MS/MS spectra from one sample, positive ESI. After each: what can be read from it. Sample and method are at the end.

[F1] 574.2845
m/z=81.0697, h=16, annotation=C6H9+; m/z=84.0806, h=14, annotation=C5H10N+; m/z=95.0855, h=3; m/z=99.0438, h=16, annotation=C5H7O2+; m/z=102.0911, h=12, annotation=C5H12NO+; m/z=115.0387, h=13, annotation=C5H7O3+; m/z=123.1165, h=45, annotation=C9H15+; m/z=145.0493, h=5, annotation=C6H9O4+; m/z=159.0648, h=89, annotation=C7H11O4+; m/z=160.0683, h=3; m/z=176.0913, h=4, annotation=C7H14NO4+; m/z=216.1226, h=100, annotation=C10H18NO4+; m/z=217.1261, h=5; m/z=242.1384, h=5, annotation=C12H20NO4+; m/z=320.1328, h=4; m/z=360.1643, h=62, annotation=C16H26NO8+; m/z=361.1674, h=5; m/z=381.0741, h=6; m/z=427.0778, h=3; m/z=513.1169, h=4; m/z=574.2842, h=39, annotation=C27H44NO12+ (precursor)
Annotation: Ion formula probably C27H44NO12+. Estimated probability 0.78. RT 240 s.

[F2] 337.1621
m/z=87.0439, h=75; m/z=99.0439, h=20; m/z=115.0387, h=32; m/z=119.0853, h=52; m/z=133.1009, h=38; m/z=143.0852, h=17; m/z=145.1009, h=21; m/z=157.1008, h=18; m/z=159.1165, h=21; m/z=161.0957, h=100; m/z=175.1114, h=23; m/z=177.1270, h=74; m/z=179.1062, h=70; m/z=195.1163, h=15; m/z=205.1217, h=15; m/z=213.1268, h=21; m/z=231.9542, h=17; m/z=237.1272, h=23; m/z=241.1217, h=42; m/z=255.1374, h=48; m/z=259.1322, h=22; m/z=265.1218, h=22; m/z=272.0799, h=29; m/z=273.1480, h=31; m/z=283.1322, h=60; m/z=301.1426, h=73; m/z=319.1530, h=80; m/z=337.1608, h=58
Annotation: By mass alone: 159.1165 C12H15+, 157.1008 C12H13+, 145.1009 C11H13+, 143.0852 C11H11+, 133.1009 C10H13+, 119.0853 C9H11+, 115.0387 C5H7O3+, 99.0439 C5H7O2+, 87.0439 C4H7O2+. RT 240 s.

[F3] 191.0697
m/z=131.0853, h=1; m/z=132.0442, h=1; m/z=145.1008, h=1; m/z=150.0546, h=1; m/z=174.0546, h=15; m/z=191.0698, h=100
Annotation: Ion formula probably C11H11O3+. This scan alone may not settle the call. RT 239 s.

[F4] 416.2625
m/z=58.0653, h=14; m/z=71.0490, h=12, annotation=C4H7O+; m/z=87.0439, h=18, annotation=C4H7O2+; m/z=109.1010, h=20, annotation=C8H13+; m/z=115.0387, h=14, annotation=C5H7O3+; m/z=119.0853, h=20, annotation=C9H11+; m/z=121.1010, h=22, annotation=C9H13+; m/z=127.1116, h=15, annotation=C8H15O+; m/z=128.0704, h=12; m/z=133.1010, h=17, annotation=C10H13+; m/z=145.1009, h=42, annotation=C11H13+; m/z=147.1165, h=16, annotation=C11H15+; m/z=157.1008, h=12, annotation=C12H13+; m/z=159.1164, h=35, annotation=C12H15+; m/z=187.1478, h=63, annotation=C14H19+; m/z=201.1634, h=31, annotation=C15H21+; m/z=205.1584, h=34, annotation=C14H21O+; m/z=231.1738, h=20; m/z=259.1319, h=16; m/z=267.1375, h=12; m/z=277.1414, h=16; m/z=299.2000, h=13, annotation=C20H27O2+; m/z=309.1843, h=16; m/z=327.1947, h=38, annotation=C21H27O3+ (H11NO4 lost); m/z=345.2051, h=100, annotation=C21H29O4+ (H9NO3 lost); m/z=346.2092, h=16; m/z=363.2158, h=42, annotation=C21H31O5+ (2 H2O + NH3 lost); m/z=399.1761, h=45
Annotation: C21H38NO7+; most likely C21H34O7 as [M+NH4]+. No structure assigned. Estimated probability 0.80. RT 243 s.

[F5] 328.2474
m/z=58.0653, h=47; m/z=81.0698, h=24, annotation=C6H9+; m/z=86.0962, h=97; m/z=95.0490, h=29, annotation=C6H7O+; m/z=95.0854, h=26, annotation=C7H11+; m/z=107.0854, h=29, annotation=C8H11+; m/z=109.1010, h=32, annotation=C8H13+; m/z=119.0854, h=21, annotation=C9H11+; m/z=123.0439, h=30, annotation=C7H7O2+; m/z=133.1012, h=18, annotation=C10H13+; m/z=135.0915, h=36; m/z=141.0545, h=18, annotation=C7H9O3+; m/z=145.1009, h=51, annotation=C11H13+; m/z=147.1166, h=22, annotation=C11H15+; m/z=157.1004, h=18, annotation=C12H13+; m/z=159.1165, h=30, annotation=C12H15+; m/z=169.0971, h=51; m/z=185.1321, h=19; m/z=187.1478, h=51; m/z=211.1438, h=100; m/z=214.1182, h=24; m/z=239.1389, h=17; m/z=247.1690, h=31, annotation=C16H23O2+ (C2H11NO2 lost); m/z=282.0755, h=36; m/z=309.1840, h=30; m/z=310.0687, h=48; m/z=311.1990, h=20; m/z=328.2476, h=36, annotation=C18H34NO4+ (precursor)
Annotation: Ion formula probably C18H34NO4+. Estimated probability 0.73. RT 247 s.

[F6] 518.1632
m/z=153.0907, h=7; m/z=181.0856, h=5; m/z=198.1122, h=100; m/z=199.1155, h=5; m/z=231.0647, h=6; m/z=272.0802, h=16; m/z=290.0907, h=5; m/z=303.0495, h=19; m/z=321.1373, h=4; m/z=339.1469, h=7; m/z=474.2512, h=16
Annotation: By mass alone: 153.0907 C9H13O2+. RT 245 s.

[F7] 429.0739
m/z=307.1071, h=6, annotation=C18H15N2O3+; m/z=309.0688, h=4; m/z=311.0847, h=5, annotation=C17H15N2O2S+; m/z=321.0889, h=6; m/z=337.0630, h=26, annotation=C18H13N2O3S+ (C2H4O4 lost); m/z=338.0664, h=3; m/z=339.0789, h=9, annotation=C18H15N2O3S+ (C2H2O4 lost); m/z=365.0580, h=75, annotation=C19H13N2O4S+ (CH2O2 + H2O lost); m/z=366.0612, h=11; m/z=367.0737, h=100, annotation=C19H15N2O4S+ (CH2O3 lost); m/z=368.0768, h=14; m/z=383.0682, h=20, annotation=C19H15N2O5S+ (CH2O2 lost); m/z=385.0842, h=40, annotation=C19H17N2O5S+ (CO2 lost); m/z=386.0870, h=6; m/z=393.0538, h=5, annotation=C20H13N2O5S+ (2 H2O lost); m/z=411.0633, h=24, annotation=C20H15N2O6S+ (H2O lost); m/z=412.0655, h=4; m/z=429.0739, h=44, annotation=C20H17N2O7S+ (precursor)
Annotation: C20H17N2O7S+; most likely C20H16N2O7S as [M+H]+. No structure assigned. Estimated probability 0.77. RT 248 s.

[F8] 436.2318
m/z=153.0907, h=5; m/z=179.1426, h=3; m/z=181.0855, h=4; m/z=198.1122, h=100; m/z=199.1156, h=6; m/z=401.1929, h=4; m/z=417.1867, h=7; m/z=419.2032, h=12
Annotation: Ranked ion formulas (unconfirmed): C23H34NO7+ 0.71. Top candidate: [M+NH4]+ of C23H30O7. If C23H34NO7+: peaks explained: 198.1122 C10H16NO3+, 153.0907 C9H13O2+. RT 242 s.

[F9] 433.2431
m/z=58.0653, h=100, annotation=C3H8N+; m/z=86.0962, h=14, annotation=C5H12N+; m/z=115.0863, h=49, annotation=C5H11N2O+; m/z=132.0804, h=13, annotation=C9H10N+; m/z=141.0655, h=14, annotation=C6H9N2O2+; m/z=143.0812, h=84, annotation=C6H11N2O2+; m/z=150.0910, h=14, annotation=C9H12NO+; m/z=160.0753, h=77, annotation=C10H10NO+; m/z=169.0604, h=19, annotation=C7H9N2O3+; m/z=171.1487, h=18, annotation=C9H19N2O+; m/z=199.1438, h=18, annotation=C10H19N2O2+; m/z=210.1597, h=13, annotation=C11H20N3O+; m/z=214.1182, h=44, annotation=C9H16N3O3+; m/z=217.0970, h=16, annotation=C12H13N2O2+; m/z=224.1387, h=13, annotation=C11H18N3O2+; m/z=238.1544, h=35, annotation=C12H20N3O2+; m/z=272.0797, h=33; m/z=282.0753, h=13; m/z=302.1491, h=12, annotation=C16H20N3O3+; m/z=310.0703, h=21; m/z=312.1699, h=13, annotation=C18H22N3O2+; m/z=328.0809, h=20; m/z=364.0804, h=12; m/z=378.0496, h=15; m/z=392.0659, h=12; m/z=398.0687, h=14; m/z=415.1713, h=18; m/z=415.2315, h=17
Annotation: Tentatively CC(C)CC1NC(=O)C(C)N(C)C(=O)CNC(=O)C(C(O)c2ccccc2)N(C)C1=O or a related isomer (C22H32N4O5, [M+H]+). Likely class: Carboxylic acids and derivatives. Estimated probability 0.52. RT 247 s.
Ranked candidates for C22H32N4O5 [M+H]+: CC(C)CC1NC(=O)C(C)N(C)C(=O)CNC(=O)C(C(O)c2ccccc2)N(C)C1=O (0.35) | not listed (0.65)

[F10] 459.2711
m/z=85.0646, h=7, annotation=C5H9O+; m/z=95.0854, h=5, annotation=C7H11+; m/z=121.0645, h=6, annotation=C8H9O+; m/z=123.0802, h=10, annotation=C8H11O+; m/z=135.0802, h=5, annotation=C9H11O+; m/z=137.0958, h=6, annotation=C9H13O+; m/z=173.0956, h=7, annotation=C12H13O+; m/z=175.1113, h=5, annotation=C12H15O+; m/z=198.1122, h=11; m/z=217.1220, h=5, annotation=C14H17O2+; m/z=233.1533, h=8, annotation=C15H21O2+; m/z=280.0467, h=10; m/z=299.0562, h=5; m/z=309.1843, h=9, annotation=C21H25O2+; m/z=327.1946, h=41, annotation=C21H27O3+; m/z=328.1980, h=6; m/z=355.1894, h=7, annotation=C22H27O4+; m/z=365.0667, h=9; m/z=365.2104, h=6, annotation=C24H29O3+ (C3H10O3 lost); m/z=373.1999, h=6, annotation=C22H29O5+ (C5H10O lost); m/z=405.2413, h=27, annotation=C27H33O3+ (3 H2O lost); m/z=406.2443, h=5; m/z=423.2520, h=100, annotation=C27H35O4+ (2 H2O lost); m/z=424.2551, h=19; m/z=441.2623, h=60, annotation=C27H37O5+ (H2O lost); m/z=442.1305, h=5; m/z=442.2657, h=10; m/z=459.2752, h=37, annotation=C27H39O6+ (precursor)
Annotation: C27H39O6+; most likely C27H38O6 as [M+H]+. No structure assigned. Estimated probability 0.72. RT 241 s.

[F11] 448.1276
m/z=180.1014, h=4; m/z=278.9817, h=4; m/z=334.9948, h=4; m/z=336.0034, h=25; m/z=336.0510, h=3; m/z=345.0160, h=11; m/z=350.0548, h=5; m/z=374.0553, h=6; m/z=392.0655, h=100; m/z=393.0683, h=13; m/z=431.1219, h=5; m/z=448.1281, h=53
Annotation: Likely metal adduct ion. Estimated probability 0.50. RT 247 s.

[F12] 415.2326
m/z=58.0653, h=97, annotation=C3H8N+; m/z=86.0962, h=13, annotation=C5H12N+; m/z=115.0863, h=15, annotation=C5H11N2O+; m/z=132.0805, h=18, annotation=C9H10N+; m/z=134.0961, h=15, annotation=C9H12N+; m/z=141.0655, h=54, annotation=C6H9N2O2+; m/z=143.0811, h=7, annotation=C6H11N2O2+; m/z=160.0753, h=100, annotation=C10H10NO+; m/z=161.0788, h=5; m/z=169.0603, h=70, annotation=C7H9N2O3+; m/z=171.1487, h=20, annotation=C9H19N2O+; m/z=188.0700, h=4, annotation=C11H10NO2+; m/z=189.1017, h=15, annotation=C11H13N2O+; m/z=199.1436, h=13, annotation=C10H19N2O2+; m/z=210.1595, h=15, annotation=C11H20N3O+; m/z=217.0966, h=31, annotation=C12H13N2O2+; m/z=238.1543, h=34, annotation=C12H20N3O2+; m/z=239.1574, h=3; m/z=256.1804, h=18, annotation=C16H22N3+; m/z=302.1491, h=21, annotation=C16H20N3O3+; m/z=312.1697, h=43, annotation=C18H22N3O2+; m/z=313.1732, h=6; m/z=327.1681, h=3; m/z=330.1802, h=11, annotation=C18H24N3O3+ (C4H7NO lost); m/z=358.2116, h=8, annotation=C20H28N3O3+ (C2H3NO lost); m/z=415.2340, h=37, annotation=C22H31N4O4+ (precursor)
Annotation: Tentatively Tentoxin, CC(C)CC1NC(=O)C(C)N(C)C(=O)CNC(=O)C(=Cc2ccccc2)N(C)C1=O or a related isomer (C22H30N4O4, [M+H]+). Estimated probability 0.67. RT 249 s.
Ranked candidates for C22H30N4O4 [M+H]+: Tentoxin, CC(C)CC1NC(=O)C(C)N(C)C(=O)CNC(=O)C(=Cc2ccccc2)N(C)C1=O (0.67) | not listed (0.33)

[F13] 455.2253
m/z=250.1520, h=1; m/z=292.1266, h=1; m/z=306.1414, h=2, annotation=C13H21N3NaO4+; m/z=313.1626, h=11, annotation=C15H22N4NaO2+; m/z=321.1888, h=5, annotation=C14H26N4NaO3+; m/z=331.1732, h=15, annotation=C15H24N4NaO3+; m/z=332.1760, h=1; m/z=349.1837, h=36, annotation=C15H26N4NaO4+; m/z=350.1863, h=3; m/z=455.2253, h=100, annotation=C22H32N4NaO5+ (precursor)
Annotation: Tentatively CC(C)CC1NC(=O)C(C)N(C)C(=O)CNC(=O)C(C(O)c2ccccc2)N(C)C1=O or a related isomer (C22H32N4O5, [M+Na]+). Estimated probability 0.52. RT 248 s.
Ranked candidates for C22H32N4O5 [M+Na]+: CC(C)CC1NC(=O)C(C)N(C)C(=O)CNC(=O)C(C(O)c2ccccc2)N(C)C1=O (0.52) | not listed (0.48)

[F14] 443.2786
m/z=95.0853, h=3; m/z=107.0853, h=3; m/z=121.0646, h=4; m/z=123.0801, h=14, annotation=C8H11O+; m/z=246.1094, h=10; m/z=311.1995, h=6, annotation=C21H27O2+; m/z=329.2102, h=9, annotation=C21H29O3+; m/z=337.2152, h=4; m/z=349.2151, h=10, annotation=C24H29O2+ (C3H10O3 lost); m/z=357.2050, h=7, annotation=C22H29O4+ (C5H10O lost); m/z=367.2255, h=5, annotation=C24H31O3+ (C3H8O2 lost); m/z=389.2464, h=5, annotation=C27H33O2+ (3 H2O lost); m/z=407.2566, h=13, annotation=C27H35O3+ (2 H2O lost); m/z=425.2041, h=33; m/z=425.2672, h=100, annotation=C27H37O4+ (H2O lost); m/z=426.2071, h=5; m/z=426.2708, h=18; m/z=443.2777, h=47, annotation=C27H39O5+ (precursor)
Annotation: C27H39O5+; most likely C27H38O5 as [M+H]+. No structure assigned. Estimated probability 0.79. RT 244 s.

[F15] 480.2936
m/z=85.0647, h=4; m/z=139.0752, h=4; m/z=153.0907, h=6, annotation=C9H13O2+; m/z=159.1165, h=12, annotation=C12H15+; m/z=167.1064, h=5, annotation=C10H15O2+; m/z=179.1065, h=4; m/z=181.0857, h=3; m/z=187.1479, h=5, annotation=C14H19+; m/z=198.1121, h=100, annotation=C10H16NO3+; m/z=199.1155, h=6; m/z=201.1634, h=4; m/z=205.1217, h=5, annotation=C13H17O2+; m/z=247.1688, h=27, annotation=C16H23O2+; m/z=295.2049, h=3
Annotation: Ion formula probably C26H42NO7+. This scan alone may not settle the call. Estimated probability 0.74. RT 246 s.

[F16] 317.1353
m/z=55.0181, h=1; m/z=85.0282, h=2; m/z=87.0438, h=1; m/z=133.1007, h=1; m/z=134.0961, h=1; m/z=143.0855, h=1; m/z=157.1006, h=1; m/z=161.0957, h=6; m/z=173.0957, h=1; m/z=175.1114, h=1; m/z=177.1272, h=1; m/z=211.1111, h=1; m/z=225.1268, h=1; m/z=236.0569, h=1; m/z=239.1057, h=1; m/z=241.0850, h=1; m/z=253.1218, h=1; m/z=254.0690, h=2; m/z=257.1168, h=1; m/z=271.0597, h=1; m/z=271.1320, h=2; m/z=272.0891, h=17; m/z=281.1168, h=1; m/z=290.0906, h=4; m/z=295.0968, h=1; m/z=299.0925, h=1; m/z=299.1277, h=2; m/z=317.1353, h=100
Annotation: The ion is C16H22NaO5+. Another ion of the same compound would help confirm this. RT 251 s.

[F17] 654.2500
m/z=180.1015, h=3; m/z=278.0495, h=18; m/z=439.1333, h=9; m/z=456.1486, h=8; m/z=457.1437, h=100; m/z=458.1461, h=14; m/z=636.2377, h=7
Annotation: Ranked ion formulas (unconfirmed): C30H44N3O9S2+ 0.24. RT 238 s.

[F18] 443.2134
m/z=123.0801, h=7, annotation=C8H11O+; m/z=220.0939, h=9, annotation=C10H15NNaO3+; m/z=246.1095, h=30, annotation=C12H17NNaO3+; m/z=248.0888, h=5, annotation=C11H15NNaO4+; m/z=312.1196, h=3; m/z=383.1921, h=3; m/z=389.2458, h=3; m/z=407.2563, h=6; m/z=425.2039, h=100, annotation=C22H30N2NaO5+ (H2O lost); m/z=425.2670, h=33; m/z=426.2070, h=15; m/z=426.2704, h=5; m/z=443.2136, h=38, annotation=C22H32N2NaO6+ (precursor)
Annotation: C22H32N2NaO6+; most likely C22H32N2O6 as [M+Na]+. No structure assigned. Estimated probability 0.81. RT 242 s.

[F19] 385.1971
m/z=69.0699, h=3; m/z=141.0544, h=4, annotation=C7H9O3+; m/z=163.0361, h=3; m/z=169.0493, h=3; m/z=227.1402, h=9, annotation=C14H20NaO+; m/z=245.1507, h=73, annotation=C14H22NaO2+; m/z=246.1541, h=6; m/z=385.1975, h=100, annotation=C21H30NaO5+ (precursor)
Annotation: C21H30NaO5+; most likely C21H30O5 as [M+Na]+. No structure assigned. Estimated probability 0.85. RT 249 s.

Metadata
Species: Alternaria
MS platform: Q Exactive
Material: fungal culture extract
Extract: ethyl acetate
Method: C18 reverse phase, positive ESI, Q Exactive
Time: 3 weeks
Title: Chemical and Genetic Fungal Diversity
Tags: LCMS, ALTERNARIA
